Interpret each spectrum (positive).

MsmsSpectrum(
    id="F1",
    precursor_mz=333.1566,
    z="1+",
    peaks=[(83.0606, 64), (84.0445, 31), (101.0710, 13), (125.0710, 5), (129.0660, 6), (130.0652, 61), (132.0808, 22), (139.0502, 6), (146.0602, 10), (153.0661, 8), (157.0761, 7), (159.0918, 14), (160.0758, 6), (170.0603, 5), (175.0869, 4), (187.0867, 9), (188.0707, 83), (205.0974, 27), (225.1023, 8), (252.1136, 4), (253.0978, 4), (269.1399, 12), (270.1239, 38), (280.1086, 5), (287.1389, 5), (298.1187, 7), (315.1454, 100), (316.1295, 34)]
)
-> Tentatively Glutaminyl-tryptophan, NC(=O)CCC(N)C(=O)NC(Cc1c[nH]c2ccccc12)C(=O)O or a related isomer (C16H20N4O4, [M+H]+). Elutes at 1.6 min.
Assigned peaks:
  83.0606 C4H7N2+
  84.0445 C4H6NO+
  101.0710 C4H9N2O+
  125.0710 C6H9N2O+
  129.0660 C5H9N2O2+
  130.0652 C9H8N+
  132.0808 C9H10N+
  139.0502 C6H7N2O2+
  146.0602 C9H8NO+
  153.0661 C7H9N2O2+
  157.0761 C10H9N2+
  159.0918 C10H11N2+
  160.0758 C10H10NO+
  170.0603 C11H8NO+
  187.0867 C11H11N2O+
  188.0707 C11H10NO2+
  205.0974 C11H13N2O2+
  225.1023 C14H13N2O+
  252.1136 C15H14N3O+
  253.0978 C15H13N2O2+
  269.1399 C15H17N4O+
  270.1239 C15H16N3O2+
  280.1086 C16H14N3O2+
  298.1187 C16H16N3O3+
  315.1454 C16H19N4O3+
  316.1295 C16H18N3O4+
Possible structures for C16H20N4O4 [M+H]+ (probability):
  Glutaminyl-tryptophan, NC(=O)CCC(N)C(=O)NC(Cc1c[nH]c2ccccc12)C(=O)O: 65%
  NC(=O)C(N)CCC(=O)NC(Cc1c[nH]c2ccccc12)C(=O)O: 4%
  none of these: 31%

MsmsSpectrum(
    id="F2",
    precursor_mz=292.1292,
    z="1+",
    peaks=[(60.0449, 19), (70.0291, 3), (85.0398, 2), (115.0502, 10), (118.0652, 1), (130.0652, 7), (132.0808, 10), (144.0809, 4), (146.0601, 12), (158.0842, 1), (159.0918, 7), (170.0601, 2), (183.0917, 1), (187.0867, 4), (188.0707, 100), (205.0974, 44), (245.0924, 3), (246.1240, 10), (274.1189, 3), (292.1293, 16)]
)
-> [M+H]+ of C14H17N3O4; probably NC(CO)C(=O)NC(Cc1c[nH]c2ccccc12)C(=O)O or a near isomer. Class: Carboxylic acids and derivatives. Elutes at 1.5 min.
Assigned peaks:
  60.0449 C2H6NO+
  115.0502 C4H7N2O2+
  130.0652 C9H8N+
  132.0808 C9H10N+
  146.0601 C9H8NO+
  159.0918 C10H11N2+
  188.0707 C11H10NO2+
  205.0974 C11H13N2O2+
  246.1240 C13H16N3O2+
  292.1293 C14H18N3O4+ precursor
Possible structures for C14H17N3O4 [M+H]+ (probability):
  NC(CO)C(=O)NC(Cc1c[nH]c2ccccc12)C(=O)O: 74%
  none of these: 26%

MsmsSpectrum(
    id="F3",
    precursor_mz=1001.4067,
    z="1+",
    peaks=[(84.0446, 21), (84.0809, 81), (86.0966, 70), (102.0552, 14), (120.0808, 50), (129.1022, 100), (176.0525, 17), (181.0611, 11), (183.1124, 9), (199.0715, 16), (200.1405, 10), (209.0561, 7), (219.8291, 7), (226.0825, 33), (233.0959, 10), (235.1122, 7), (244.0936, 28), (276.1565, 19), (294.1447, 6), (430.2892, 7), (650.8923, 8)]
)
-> By mass alone: 129.1022 C6H13N2O+, 120.0808 C8H10N+, 102.0552 C4H8NO2+, 86.0966 C5H12N+, 84.0809 C5H10N+, 84.0446 C4H6NO+. Possible markers: 120.0808 (phenylalanine immonium), 86.0966 (leucine or isoleucine immonium), 84.0809 (lysine or pipecolate immonium). No formula scored well. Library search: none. Elutes at 2.0 min.

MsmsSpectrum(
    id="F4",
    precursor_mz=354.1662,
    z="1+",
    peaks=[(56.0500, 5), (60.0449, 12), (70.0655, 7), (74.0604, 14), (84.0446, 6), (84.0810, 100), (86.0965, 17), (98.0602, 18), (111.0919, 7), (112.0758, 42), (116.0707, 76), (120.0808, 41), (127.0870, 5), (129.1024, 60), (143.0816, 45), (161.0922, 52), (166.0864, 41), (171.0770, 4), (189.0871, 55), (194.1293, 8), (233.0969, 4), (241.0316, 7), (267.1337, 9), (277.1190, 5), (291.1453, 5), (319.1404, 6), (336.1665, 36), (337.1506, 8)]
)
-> [M+H]+ of C16H23N3O6; probably Ser-Thr-Phe, CC(O)C(NC(=O)C(N)CO)C(=O)NC(Cc1ccccc1)C(=O)O or a near isomer. Class: Polypeptides. Elutes at 1.2 min.
Assigned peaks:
  56.0500 C3H6N+
  60.0449 C2H6NO+
  70.0655 C4H8N+
  74.0604 C3H8NO+
  84.0446 C4H6NO+
  84.0810 C5H10N+
  86.0965 C5H12N+
  98.0602 C5H8NO+
  111.0919 C6H11N2+
  112.0758 C6H10NO+
  116.0707 C5H10NO2+
  120.0808 C8H10N+
  127.0870 C6H11N2O+
  129.1024 C6H13N2O+
  143.0816 C6H11N2O2+
  161.0922 C6H13N2O3+
  166.0864 C9H12NO2+
  171.0770 C7H11N2O3+
  189.0871 C7H13N2O4+
  194.1293 C10H16N3O+
  267.1337 C13H19N2O4+
  277.1190 C14H17N2O4+
Possible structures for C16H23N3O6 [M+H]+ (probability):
  Ser-Thr-Phe, CC(O)C(NC(=O)C(N)CO)C(=O)NC(Cc1ccccc1)C(=O)O: 70%
  none of these: 30%

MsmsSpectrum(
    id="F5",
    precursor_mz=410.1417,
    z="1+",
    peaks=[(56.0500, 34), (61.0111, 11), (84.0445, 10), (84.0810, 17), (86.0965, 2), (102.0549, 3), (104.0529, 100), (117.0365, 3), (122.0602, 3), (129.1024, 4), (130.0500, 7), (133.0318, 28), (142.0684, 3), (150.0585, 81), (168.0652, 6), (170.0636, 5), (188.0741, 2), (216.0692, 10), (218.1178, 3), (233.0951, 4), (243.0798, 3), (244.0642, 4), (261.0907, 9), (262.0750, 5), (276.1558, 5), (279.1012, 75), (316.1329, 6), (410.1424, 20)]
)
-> Tentatively Glu-Met-Met, CSCCC(NC(=O)C(CCSC)NC(=O)C(N)CCC(=O)O)C(=O)O or a related isomer (C15H27N3O6S2, [M+H]+). Class: Carboxylic acids and derivatives. Elutes at 1.4 min.
Assigned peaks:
  56.0500 C3H6N+
  61.0111 C2H5S+
  84.0445 C4H6NO+
  84.0810 C5H10N+
  104.0529 C4H10NS+
  130.0500 C5H8NO3+
  133.0318 C5H9O2S+
  150.0585 C5H12NO2S+
  168.0652 C8H10NO3+
  170.0636 C8H12NOS+
  216.0692 C9H14NO3S+
  233.0951 C9H17N2O3S+
  244.0642 C10H14NO4S+
  261.0907 C10H17N2O4S+
  262.0750 C10H16NO5S+
  279.1012 C10H19N2O5S+
  316.1329 C13H22N3O4S+
  410.1424 C15H28N3O6S2+ precursor

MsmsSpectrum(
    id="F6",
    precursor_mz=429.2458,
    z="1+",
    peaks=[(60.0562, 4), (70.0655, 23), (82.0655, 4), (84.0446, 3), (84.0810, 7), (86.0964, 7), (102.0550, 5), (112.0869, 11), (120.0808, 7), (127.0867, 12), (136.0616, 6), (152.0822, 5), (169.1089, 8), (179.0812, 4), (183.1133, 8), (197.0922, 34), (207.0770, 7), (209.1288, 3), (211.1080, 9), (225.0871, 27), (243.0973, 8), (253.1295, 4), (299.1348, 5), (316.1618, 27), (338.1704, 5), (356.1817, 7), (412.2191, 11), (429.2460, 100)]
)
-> Losses from the precursor: NH3 to 412.2191. By mass alone: 169.1089 C7H13N4O+, 152.0822 C7H10N3O+, 136.0616 C5H6N5+, 127.0867 C6H11N2O+, 120.0808 C8H10N+, 112.0869 C5H10N3+, 102.0550 C4H8NO2+, 86.0964 C5H12N+, 84.0810 C5H10N+, 84.0446 C4H6NO+, 82.0655 C5H8N+, 70.0655 C4H8N+. Possible markers: 136.0616 (protonated adenine), 120.0808 (phenylalanine immonium), 86.0964 (leucine or isoleucine immonium). No formula scored well. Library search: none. Elutes at 1.1 min.

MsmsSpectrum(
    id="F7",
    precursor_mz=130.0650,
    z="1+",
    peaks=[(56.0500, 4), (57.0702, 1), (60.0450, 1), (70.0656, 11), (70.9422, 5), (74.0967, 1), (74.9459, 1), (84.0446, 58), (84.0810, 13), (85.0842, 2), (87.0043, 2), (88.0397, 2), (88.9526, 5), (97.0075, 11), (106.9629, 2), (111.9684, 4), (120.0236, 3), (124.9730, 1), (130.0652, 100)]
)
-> Tentative composition C9H8N+. Elutes at 1.6 min.

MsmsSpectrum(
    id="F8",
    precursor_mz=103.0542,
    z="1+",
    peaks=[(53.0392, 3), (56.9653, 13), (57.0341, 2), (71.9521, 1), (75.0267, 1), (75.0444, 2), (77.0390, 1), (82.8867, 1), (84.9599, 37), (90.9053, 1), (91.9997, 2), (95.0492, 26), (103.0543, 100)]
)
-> Tentative composition C8H7+. May be an in-source fragment. Elutes at 1.0 min.

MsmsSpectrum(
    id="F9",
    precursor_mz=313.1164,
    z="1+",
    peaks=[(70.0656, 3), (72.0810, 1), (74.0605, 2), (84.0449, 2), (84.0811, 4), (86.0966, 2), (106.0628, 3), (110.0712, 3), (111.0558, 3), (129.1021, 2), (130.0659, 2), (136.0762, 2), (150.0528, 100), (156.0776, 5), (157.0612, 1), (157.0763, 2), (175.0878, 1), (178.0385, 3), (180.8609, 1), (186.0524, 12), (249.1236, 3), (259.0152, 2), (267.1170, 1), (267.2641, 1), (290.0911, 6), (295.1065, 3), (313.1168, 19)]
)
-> Formula candidates: C10H22N2O7P+ (score 0.26, explains 74%); C15H18N2NaO4+ (score 0.10, explains 78%). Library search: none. Elutes at 1.3 min.

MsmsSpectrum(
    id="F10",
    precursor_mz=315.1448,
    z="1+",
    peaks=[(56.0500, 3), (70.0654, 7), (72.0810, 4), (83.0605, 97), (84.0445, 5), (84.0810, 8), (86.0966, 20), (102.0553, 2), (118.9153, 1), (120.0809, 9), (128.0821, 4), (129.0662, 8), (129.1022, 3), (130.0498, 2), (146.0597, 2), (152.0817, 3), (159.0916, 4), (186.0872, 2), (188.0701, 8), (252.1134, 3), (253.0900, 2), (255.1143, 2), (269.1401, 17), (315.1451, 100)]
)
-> Likely formula C16H18N4O3 ([M+H]+, ion C16H19N4O3+). Class: Carboxylic acids and derivatives. Elutes at 1.9 min.
Assigned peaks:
  70.0654 C4H8N+
  83.0605 C4H7N2+
  84.0445 C4H6NO+
  84.0810 C5H10N+
  86.0966 C5H12N+
  120.0809 C8H10N+
  129.0662 C5H9N2O2+
  159.0916 C10H11N2+
  188.0701 C11H10NO2+
  269.1401 C15H17N4O+
  315.1451 C16H19N4O3+ precursor
Possible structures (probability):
  NC1=NC(C(=O)NC(Cc2c[nH]c3ccccc23)C(=O)O)CC1 as [M+H]+ (in silico): 7%
  Glutaminyl-tryptophan, NC(=O)CCC(N)C(=O)NC(Cc1c[nH]c2ccccc12)C(=O)O as [M+H-H2O]+: 4%
  none of these: 89%

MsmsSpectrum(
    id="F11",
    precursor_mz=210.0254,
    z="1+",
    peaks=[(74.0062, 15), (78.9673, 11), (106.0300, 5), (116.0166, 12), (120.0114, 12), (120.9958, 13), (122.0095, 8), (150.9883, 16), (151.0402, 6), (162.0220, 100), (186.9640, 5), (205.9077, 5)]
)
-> [M+H]+ of C6H11NO3S2; best candidate, uncertain: 2-acetamido-3-(methyldisulfanyl)propanoic acid, CSSCC(NC(C)=O)C(=O)O. Elutes at 1.8 min.
Assigned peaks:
  74.0062 C2H4NS+
  78.9673 CH3S2+
  116.0166 C4H6NOS+
  120.0114 C3H6NO2S+
  120.9958 C3H5O3S+
  122.0095 C3H8NS2+
  150.9883 C4H7O2S2+
  162.0220 C5H8NO3S+
Possible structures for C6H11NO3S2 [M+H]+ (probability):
  2-acetamido-3-(methyldisulfanyl)propanoic acid, CSSCC(NC(C)=O)C(=O)O: 64%
  none of these: 36%

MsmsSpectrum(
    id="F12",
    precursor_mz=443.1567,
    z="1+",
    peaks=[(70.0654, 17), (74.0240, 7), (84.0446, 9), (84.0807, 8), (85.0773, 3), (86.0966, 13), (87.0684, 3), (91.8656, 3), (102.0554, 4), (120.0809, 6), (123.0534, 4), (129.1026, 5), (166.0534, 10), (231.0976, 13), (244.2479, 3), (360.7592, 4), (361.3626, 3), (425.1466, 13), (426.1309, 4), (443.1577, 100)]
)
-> Tentative composition C16H28N4NaO7S+. Another ion of the same compound would help confirm this. Elutes at 1.2 min.
Assigned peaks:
  70.0654 C4H8N+
  74.0240 C2H4NO2+
  84.0446 C4H6NO+
  84.0807 C5H10N+
  86.0966 C5H12N+
  102.0554 C4H8NO2+
  120.0809 C8H10N+
  123.0534 C4H8N2NaO+
  129.1026 C6H13N2O+
  166.0534 C5H12NO3S+
  231.0976 C9H15N2O5+
  425.1466 C16H26N4NaO6S+
  426.1309 C16H25N3NaO7S+
  443.1577 C16H28N4NaO7S+ precursor

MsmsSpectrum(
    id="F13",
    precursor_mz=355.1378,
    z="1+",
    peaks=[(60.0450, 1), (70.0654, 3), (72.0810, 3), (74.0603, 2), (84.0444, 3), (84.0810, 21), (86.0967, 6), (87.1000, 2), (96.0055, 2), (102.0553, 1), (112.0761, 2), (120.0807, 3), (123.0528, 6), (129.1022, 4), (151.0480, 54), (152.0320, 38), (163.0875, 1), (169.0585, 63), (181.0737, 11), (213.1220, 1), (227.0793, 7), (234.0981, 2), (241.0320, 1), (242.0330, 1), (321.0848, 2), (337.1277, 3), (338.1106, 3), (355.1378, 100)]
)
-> Tentatively Glutaminyl-tryptophan, NC(=O)CCC(N)C(=O)NC(Cc1c[nH]c2ccccc12)C(=O)O or a related isomer (C16H20N4O4, [M+Na]+). Class: Carboxylic acids and derivatives. Another ion of the same compound would help confirm this. Elutes at 1.7 min.
Assigned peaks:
  70.0654 C4H8N+
  72.0810 C4H10N+
  84.0444 C4H6NO+
  84.0810 C5H10N+
  86.0967 C5H12N+
  120.0807 C8H10N+
  123.0528 C4H8N2NaO+
  129.1022 C6H13N2O+
  151.0480 C5H8N2NaO2+
  152.0320 C5H7NNaO3+
  169.0585 C5H10N2NaO3+
  181.0737 C10H10N2Na+
  227.0793 C11H12N2NaO2+
  337.1277 C16H18N4NaO3+
  338.1106 C16H17N3NaO4+
  355.1378 C16H20N4NaO4+ precursor

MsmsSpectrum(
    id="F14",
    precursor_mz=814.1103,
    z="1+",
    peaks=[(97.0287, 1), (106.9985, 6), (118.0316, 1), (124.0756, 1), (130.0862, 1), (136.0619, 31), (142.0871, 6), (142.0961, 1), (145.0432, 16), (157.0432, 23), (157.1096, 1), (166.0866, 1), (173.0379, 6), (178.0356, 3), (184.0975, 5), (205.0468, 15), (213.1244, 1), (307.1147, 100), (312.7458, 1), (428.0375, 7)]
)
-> [M+H]+ of C22H38N7O16P3S2; best candidate, uncertain: CSSCCNC(=O)CCNC(=O)C(O)C(C)(C)COP(=O)(O)OP(=O)(O)OCC1OC(n2cnc3c(N)ncnc32)C(O)C1OP(=O)(O)O. Elutes at 1.1 min.
Assigned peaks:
  136.0619 C5H6N5+
  142.0871 C7H12NO2+
  145.0432 C5H9N2OS+
  157.0432 C6H9N2OS+
Possible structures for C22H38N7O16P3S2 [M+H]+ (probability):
  CSSCCNC(=O)CCNC(=O)C(O)C(C)(C)COP(=O)(O)OP(=O)(O)OCC1OC(n2cnc3c(N)ncnc32)C(O)C1OP(=O)(O)O: 65%
  none of these: 35%

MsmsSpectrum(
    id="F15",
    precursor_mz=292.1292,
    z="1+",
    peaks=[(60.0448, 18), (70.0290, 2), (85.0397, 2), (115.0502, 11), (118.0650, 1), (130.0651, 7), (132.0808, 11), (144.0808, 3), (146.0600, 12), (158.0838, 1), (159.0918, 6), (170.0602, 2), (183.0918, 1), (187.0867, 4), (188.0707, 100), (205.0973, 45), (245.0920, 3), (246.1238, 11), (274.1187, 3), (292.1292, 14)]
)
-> [M+H]+ of C14H17N3O4; probably NC(CO)C(=O)NC(Cc1c[nH]c2ccccc12)C(=O)O or a near isomer. Class: Carboxylic acids and derivatives. Elutes at 1.8 min.
Assigned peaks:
  60.0448 C2H6NO+
  115.0502 C4H7N2O2+
  130.0651 C9H8N+
  132.0808 C9H10N+
  146.0600 C9H8NO+
  159.0918 C10H11N2+
  187.0867 C11H11N2O+
  188.0707 C11H10NO2+
  205.0973 C11H13N2O2+
  246.1238 C13H16N3O2+
  292.1292 C14H18N3O4+ precursor
Possible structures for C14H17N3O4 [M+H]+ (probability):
  NC(CO)C(=O)NC(Cc1c[nH]c2ccccc12)C(=O)O: 74%
  none of these: 26%

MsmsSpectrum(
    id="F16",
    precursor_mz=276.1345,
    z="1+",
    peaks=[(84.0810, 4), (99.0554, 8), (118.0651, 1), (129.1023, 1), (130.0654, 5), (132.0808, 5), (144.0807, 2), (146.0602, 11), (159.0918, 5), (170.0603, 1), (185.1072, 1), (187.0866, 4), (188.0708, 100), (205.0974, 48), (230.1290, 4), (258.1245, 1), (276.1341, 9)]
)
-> [M+H]+ of C14H17N3O3; probably Alanyl-tryptophan, CC(N)C(=O)NC(Cc1c[nH]c2ccccc12)C(=O)O or a near isomer. Class: Carboxylic acids and derivatives. Elutes at 1.6 min.
Assigned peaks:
  84.0810 C5H10N+
  99.0554 C4H7N2O+
  130.0654 C9H8N+
  132.0808 C9H10N+
  146.0602 C9H8NO+
  159.0918 C10H11N2+
  188.0708 C11H10NO2+
  205.0974 C11H13N2O2+
  276.1341 C14H18N3O3+ precursor
Possible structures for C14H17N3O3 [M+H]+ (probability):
  Alanyl-tryptophan, CC(N)C(=O)NC(Cc1c[nH]c2ccccc12)C(=O)O: 74%
  none of these: 26%

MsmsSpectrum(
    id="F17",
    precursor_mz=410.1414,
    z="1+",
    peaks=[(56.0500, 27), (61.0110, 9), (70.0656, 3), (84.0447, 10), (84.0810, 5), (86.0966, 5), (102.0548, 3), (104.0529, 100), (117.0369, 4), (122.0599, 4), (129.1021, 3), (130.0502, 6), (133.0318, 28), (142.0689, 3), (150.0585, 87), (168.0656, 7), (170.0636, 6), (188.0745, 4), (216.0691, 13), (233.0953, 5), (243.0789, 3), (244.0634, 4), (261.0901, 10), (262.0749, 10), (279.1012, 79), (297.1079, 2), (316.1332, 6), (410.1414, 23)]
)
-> Tentatively Glu-Met-Met, CSCCC(NC(=O)C(CCSC)NC(=O)C(N)CCC(=O)O)C(=O)O or a related isomer (C15H27N3O6S2, [M+H]+). Class: Carboxylic acids and derivatives. Elutes at 1.7 min.
Assigned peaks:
  56.0500 C3H6N+
  61.0110 C2H5S+
  84.0447 C4H6NO+
  84.0810 C5H10N+
  86.0966 C5H12N+
  104.0529 C4H10NS+
  117.0369 C5H9OS+
  122.0599 C7H8NO+
  130.0502 C5H8NO3+
  133.0318 C5H9O2S+
  150.0585 C5H12NO2S+
  168.0656 C8H10NO3+
  170.0636 C8H12NOS+
  216.0691 C9H14NO3S+
  233.0953 C9H17N2O3S+
  261.0901 C10H17N2O4S+
  262.0749 C10H16NO5S+
  279.1012 C10H19N2O5S+
  316.1332 C13H22N3O4S+
  410.1414 C15H28N3O6S2+ precursor

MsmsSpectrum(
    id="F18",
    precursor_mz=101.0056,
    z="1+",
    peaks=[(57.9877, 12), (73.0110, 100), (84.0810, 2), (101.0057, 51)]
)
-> Tentative composition C4H5OS+. Elutes at 1.6 min.
Assigned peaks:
  73.0110 C3H5S+
  101.0057 C4H5OS+ precursor
Possible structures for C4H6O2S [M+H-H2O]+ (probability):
  3-Methylthioacrylic acid, CSC=CC(=O)O: 11%
  none of these: 89%

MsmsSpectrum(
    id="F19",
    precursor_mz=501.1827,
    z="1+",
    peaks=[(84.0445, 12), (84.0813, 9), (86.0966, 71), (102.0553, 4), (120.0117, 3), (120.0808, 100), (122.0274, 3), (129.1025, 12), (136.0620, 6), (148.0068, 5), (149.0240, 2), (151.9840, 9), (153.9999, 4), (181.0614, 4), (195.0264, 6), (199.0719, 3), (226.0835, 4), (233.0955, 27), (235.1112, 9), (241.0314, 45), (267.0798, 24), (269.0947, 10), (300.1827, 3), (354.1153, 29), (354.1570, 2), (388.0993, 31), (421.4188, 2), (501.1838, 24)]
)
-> By mass alone: 136.0620 C5H6N5+, 129.1025 C6H13N2O+, 120.0808 C8H10N+, 86.0966 C5H12N+, 84.0813 C5H10N+, 84.0445 C4H6NO+. Possible markers: 120.0808 (phenylalanine immonium), 86.0966 (leucine or isoleucine immonium). No formula scored well. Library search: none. Elutes at 1.9 min.

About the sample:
Species named by the depositors: Bacteria
Acquired on: Q Exactive
Study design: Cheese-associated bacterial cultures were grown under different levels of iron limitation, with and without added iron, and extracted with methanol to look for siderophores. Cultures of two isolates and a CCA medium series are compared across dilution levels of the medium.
Strain: JB182
Treatment: iron added
Study: Cheese culture extracts 20190516
Repository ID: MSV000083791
